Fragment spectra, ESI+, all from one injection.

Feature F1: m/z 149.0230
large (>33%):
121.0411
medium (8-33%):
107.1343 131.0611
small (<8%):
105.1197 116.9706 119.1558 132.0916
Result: Ion formula probably C8H5O3+. This scan alone may not settle the call. Much of the strong signal is not assigned to this ion. Observed at 7.1 min.

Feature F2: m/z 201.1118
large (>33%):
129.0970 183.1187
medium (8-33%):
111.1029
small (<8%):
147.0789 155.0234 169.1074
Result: Ion formula probably C10H17O4+. This scan alone may not settle the call. Much of the strong signal is not assigned to this ion. Observed at 7.1 min.

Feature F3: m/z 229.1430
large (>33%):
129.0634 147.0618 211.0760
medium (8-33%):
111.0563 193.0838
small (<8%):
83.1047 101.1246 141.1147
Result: Ion formula C12H21O4+; adduct and structure open. This scan alone may not settle the call. Much of the strong signal is not assigned to this ion. Observed at 7.1 min.

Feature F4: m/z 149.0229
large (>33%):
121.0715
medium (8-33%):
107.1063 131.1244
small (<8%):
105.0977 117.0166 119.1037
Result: Ion formula probably C8H5O3+. This scan alone may not settle the call. Much of the strong signal is not assigned to this ion. Observed at 7.1 min.

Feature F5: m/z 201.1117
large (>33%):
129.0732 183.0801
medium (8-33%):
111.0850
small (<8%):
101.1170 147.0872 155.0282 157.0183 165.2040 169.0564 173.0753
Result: Ion formula probably C10H17O4+. This scan alone may not settle the call. Much of the strong signal is not assigned to this ion. Observed at 7.1 min.

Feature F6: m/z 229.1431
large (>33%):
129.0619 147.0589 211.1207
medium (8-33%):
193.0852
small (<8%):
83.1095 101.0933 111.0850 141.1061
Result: Ion formula C12H21O4+; adduct and structure open. This scan alone may not settle the call. Much of the strong signal is not assigned to this ion. Observed at 7.1 min.

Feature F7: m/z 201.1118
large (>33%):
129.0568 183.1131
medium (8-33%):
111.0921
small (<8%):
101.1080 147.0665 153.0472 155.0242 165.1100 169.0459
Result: Ion formula probably C10H17O4+. This scan alone may not settle the call. Much of the strong signal is not assigned to this ion. Observed at 7.1 min.

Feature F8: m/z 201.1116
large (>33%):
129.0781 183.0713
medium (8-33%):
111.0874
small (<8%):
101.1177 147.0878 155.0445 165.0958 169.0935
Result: Ion formula probably C10H17O4+. This scan alone may not settle the call. Much of the strong signal is not assigned to this ion. Observed at 7.1 min.

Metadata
Source: Homo sapiens
MS platform: LTQ Orbitrap Velos (Thermo Scientific)
Material: maternal plasma
Project: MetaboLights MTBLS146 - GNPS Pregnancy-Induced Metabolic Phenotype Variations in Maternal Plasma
